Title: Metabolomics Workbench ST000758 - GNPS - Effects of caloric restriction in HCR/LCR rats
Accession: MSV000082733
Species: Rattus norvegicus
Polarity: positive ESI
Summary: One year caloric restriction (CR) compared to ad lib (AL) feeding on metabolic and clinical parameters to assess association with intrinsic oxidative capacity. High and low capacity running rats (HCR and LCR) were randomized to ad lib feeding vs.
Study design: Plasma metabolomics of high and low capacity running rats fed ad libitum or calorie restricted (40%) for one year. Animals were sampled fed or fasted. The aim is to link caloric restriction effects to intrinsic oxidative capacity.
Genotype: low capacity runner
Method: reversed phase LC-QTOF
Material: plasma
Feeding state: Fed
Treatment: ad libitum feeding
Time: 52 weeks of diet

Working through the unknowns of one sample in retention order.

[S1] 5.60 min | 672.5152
{147.1148, 3} {149.1403, 1} {151.1567, 2} {175.1427, 2} {191.1721, 2} {203.1801, 2} {243.2043, 3} {257.2263, 2} {269.1118, 2} {287.2702, 2} {351.2512, 3} {369.3500, 73} {369.3890, 2} {370.3484, 3}[C26H44N+] {371.3613, 3} {568.4308, 17}[C34H59NNaO4+] {594.4520, 2} {612.4555, 13}[C36H63NNaO5+ (loss of C3H8O)] {612.4775, 4} {614.4874, 2} {637.4724, 10} {654.4485, 2} {654.4747, 3} {654.5161, 2} {655.4564, 5} {655.4921, 3}[C39H68NaO6+ (loss of NH3)] {672.5118, 100}[C39H71NNaO6+ (precursor)]
Result: Best ion formula, uncertain: C39H71NNaO6+. Another ion of the same compound would help confirm this.

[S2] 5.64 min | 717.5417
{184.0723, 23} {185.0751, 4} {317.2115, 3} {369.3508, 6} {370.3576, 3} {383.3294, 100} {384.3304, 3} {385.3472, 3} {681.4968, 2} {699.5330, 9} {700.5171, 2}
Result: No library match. Formula candidates: C39H77N2O7S+ 0.24.

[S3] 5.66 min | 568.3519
{327.0760, 7}[C18H16O4P+] {383.1388, 18}[C22H24O4P+] {439.2014, 56}[C26H32O4P+] {495.2632, 46}[C30H40O4P+ (loss of C4H11N)] {551.3250, 100}[C34H48O4P+ (loss of NH3)] {568.3500, 10}[C34H51NO4P+ (precursor)]
Result: Likely formula C34H47O4P ([M+NH4]+, ion C34H51NO4P+).
Candidates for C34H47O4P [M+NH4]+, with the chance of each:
- bis(2,4-ditert-butylphenyl) phenyl phosphate, CC(C)(C)c1ccc(OP(=O)(Oc2ccccc2)Oc2ccc(C(C)(C)C)cc2C(C)(C)C)c(C(C)(C)C)c1: 0.22
- CC(C)(C)c1ccc(OP(=O)(Oc2ccc(C(C)(C)C)cc2)Oc2ccc(C(C)(C)C)cc2C(C)(C)C)cc1 (in silico): 0.12
- not listed: 0.66

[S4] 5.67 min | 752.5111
{317.2045, 2} {367.3363, 9} {369.3506, 3} {383.3283, 46} {384.3305, 3} {385.3365, 2} {547.4719, 3} {555.5059, 1} {555.5225, 1} {569.4474, 7} {572.5201, 1} {573.5238, 6} {605.4593, 1} {617.4533, 3} {681.5175, 4} {693.4435, 11}[C37H67NaO8P+ (loss of C3H9N)] {699.5305, 6}[C40H76O7P+ (loss of NNaO)] {717.5458, 16} {730.5242, 1} {734.5637, 3} {735.4333, 3} {735.4678, 2} {735.5593, 7} {735.5876, 2} {752.5138, 100}[C40H76NNaO8P+ (precursor)]
Result: Best ion formula, uncertain: C40H76NNaO8P+. Likely class: Glycerophospholipids.

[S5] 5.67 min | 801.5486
{203.1425, 7}[C14H19O+] {219.1737, 100}[C15H23O+] {220.1436, 4}[C12H18N3O+] {566.3559, 2} {672.3955, 3} {728.4586, 10}[C44H62N3O6+ (loss of C4H11N)] {784.5193, 39}[C48H70N3O6+ (loss of NH3)] {798.9702, 5} {801.5448, 53}[C48H73N4O6+ (precursor)]
Result: [M+NH4]+ of C48H69N3O6; best candidate, uncertain: Irganox 3114, CC(C)(C)c1cc(Cn2c(=O)n(Cc3cc(C(C)(C)C)c(O)c(C(C)(C)C)c3)c(=O)n(Cc3cc(C(C)(C)C)c(O)c(C(C)(C)C)c3)c2=O)cc(C(C)(C)C)c1O. Likely class: Benzene and substituted derivatives.
Candidates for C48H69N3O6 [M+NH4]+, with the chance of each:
- Irganox 3114, CC(C)(C)c1cc(Cn2c(=O)n(Cc3cc(C(C)(C)C)c(O)c(C(C)(C)C)c3)c(=O)n(Cc3cc(C(C)(C)C)c(O)c(C(C)(C)C)c3)c2=O)cc(C(C)(C)C)c1O: 0.66
- not listed: 0.34

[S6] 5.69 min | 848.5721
{665.5026, 12} {789.4983, 23}[C43H75NaO9P+ (loss of C3H9N)] {831.5513, 1} {848.5707, 100}[C46H84NNaO9P+ (precursor)]
Result: Probably PC 38:4;O, C46H84NO9P, as [M+Na]+.

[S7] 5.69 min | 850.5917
{184.0724, 15}[C5H15NO4P+] {667.5149, 1} {791.5071, 3} {832.5795, 61}[C48H83NO8P+ (loss of H2O)] {850.5880, 100}[C48H85NO9P+ (precursor)]
Result: Tentatively the lipid PC 40:6;O (C48H84NO9P, [M+H]+).

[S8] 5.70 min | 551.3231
{147.1173, 2} {327.0754, 20}[C18H16O4P+] {383.1382, 33}[C22H24O4P+] {439.1997, 79}[C26H32O4P+] {495.2618, 49}[C30H40O4P+ (loss of C4H8)] {534.4100, 2} {551.3235, 100}[C34H48O4P+ (precursor)]
Result: [M+H]+ of C34H47O4P; best candidate, uncertain: bis(2,4-ditert-butylphenyl) phenyl phosphate, CC(C)(C)c1ccc(OP(=O)(Oc2ccccc2)Oc2ccc(C(C)(C)C)cc2C(C)(C)C)c(C(C)(C)C)c1.
Candidates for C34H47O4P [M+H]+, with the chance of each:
- bis(2,4-ditert-butylphenyl) phenyl phosphate, CC(C)(C)c1ccc(OP(=O)(Oc2ccccc2)Oc2ccc(C(C)(C)C)cc2C(C)(C)C)c(C(C)(C)C)c1: 0.55
- not listed: 0.45

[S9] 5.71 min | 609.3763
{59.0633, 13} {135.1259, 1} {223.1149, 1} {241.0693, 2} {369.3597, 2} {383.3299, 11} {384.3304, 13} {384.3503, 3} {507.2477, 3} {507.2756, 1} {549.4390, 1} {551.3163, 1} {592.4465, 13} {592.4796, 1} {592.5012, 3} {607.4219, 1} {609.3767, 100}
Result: Best ion formula, uncertain: C36H54N2O4P+. Another ion of the same compound would help confirm this.

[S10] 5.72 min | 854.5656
{184.0724, 13}[C5H15NO4P+] {391.2814, 1} {447.3440, 1} {577.5154, 9} {794.4968, 1} {822.5482, 1} {836.6060, 22} {837.5414, 2}[C50H78O8P+ (loss of NH3)] {851.8182, 1} {854.5641, 100}[C50H81NO8P+ (precursor)]
Result: Best ion formula, uncertain: C50H81NO8P+.

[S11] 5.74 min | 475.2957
{57.0729, 7} {251.0474, 64} {256.9614, 13} {307.1092, 91}[C16H20O4P+] {346.1607, 5} {363.1719, 95}[C20H28O4P+] {363.1989, 8} {378.3400, 3} {419.2341, 100}[C24H36O4P+ (loss of C4H8)] {475.2959, 82}[C28H44O4P+ (precursor)]
Result: [M+H]+ of C28H43O4P; best candidate, uncertain: bis(2,4-ditert-butylphenyl) hydrogen phosphate, CC(C)(C)c1ccc(OP(=O)(O)Oc2ccc(C(C)(C)C)cc2C(C)(C)C)c(C(C)(C)C)c1. Likely class: Organic phosphoric acids and derivatives.
Candidates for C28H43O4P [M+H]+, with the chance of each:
- bis(2,4-ditert-butylphenyl) hydrogen phosphate, CC(C)(C)c1ccc(OP(=O)(O)Oc2ccc(C(C)(C)C)cc2C(C)(C)C)c(C(C)(C)C)c1: 0.59
- not listed: 0.41

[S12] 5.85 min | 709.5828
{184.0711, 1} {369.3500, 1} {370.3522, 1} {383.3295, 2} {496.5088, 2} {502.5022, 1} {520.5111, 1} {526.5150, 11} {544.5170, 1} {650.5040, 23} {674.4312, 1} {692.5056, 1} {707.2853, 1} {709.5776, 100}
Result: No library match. Formula candidates: C45H77N2O4+ 0.13.

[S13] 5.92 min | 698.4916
{119.0866, 13}[C9H11+] {135.0819, 2} {264.2652, 2} {267.2668, 10}[C18H35O+] {369.3479, 12} {383.3250, 3} {384.3336, 2} {395.3091, 2} {413.3245, 33}[C24H45O5+] {518.4984, 3} {529.3838, 19} {547.3958, 51}[C33H55O6+] {621.4462, 2} {663.4796, 5} {681.4667, 70}[C42H65O7+ (loss of NH3)] {698.4969, 100}[C42H68NO7+ (precursor)]
Result: Best ion formula, uncertain: C42H68NO7+.
Candidates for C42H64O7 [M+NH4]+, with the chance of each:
- CCCCCCCCCCCCCCCCCC(=O)OCC(O)C1OC(c2ccc(C)c(C)c2)OC2COC(c3ccc(C)c(C)c3)OC21: 0.23
- not listed: 0.77

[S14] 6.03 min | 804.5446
{146.9814, 1}[C2H5NaO4P+] {184.0732, 3} {365.1864, 1} {369.3500, 12} {370.3516, 1} {371.3577, 1} {383.1919, 2} {401.1992, 2} {419.2081, 2} {599.4988, 1} {603.5316, 2} {621.4798, 7} {745.4686, 9} {751.5411, 1} {769.5418, 2} {786.5842, 1} {787.5486, 12} {801.9688, 1} {804.5486, 100}[C44H80NNaO8P+ (precursor)]
Result: Tentatively the lipid PC 36:4 (C44H80NO8P, [M+Na]+).

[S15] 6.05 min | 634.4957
{135.1159, 4}[C10H15+] {161.1354, 3} {213.1143, 2} {233.2266, 2} {243.2093, 5}[C18H27+] {261.2216, 5}[C18H29O+] {287.2701, 2} {335.2566, 5}[C21H35O3+] {339.2922, 9} {369.3495, 100}[C27H45+] {370.3570, 2} {383.3302, 7}[C27H43O+] {539.3978, 3} {599.4912, 40} {616.4928, 12}[C38H66NO5+ (loss of H2O)] {617.4572, 3} {617.5085, 45}
Result: Best ion formula, uncertain: C38H68NO6+. This scan alone may not settle the call.

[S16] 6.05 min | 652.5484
{243.2100, 4} {261.2210, 8}[C18H29O+] {317.2456, 3} {335.2570, 12}[C21H35O3+] {339.2874, 20}[C21H39O3+] {369.3504, 12} {599.4982, 75} {617.5089, 100}[C39H69O5+ (loss of H2O + NH3)] {635.4636, 2} {652.5442, 12}[C39H74NO6+ (precursor)]
Result: Best ion formula, uncertain: C39H74NO6+.
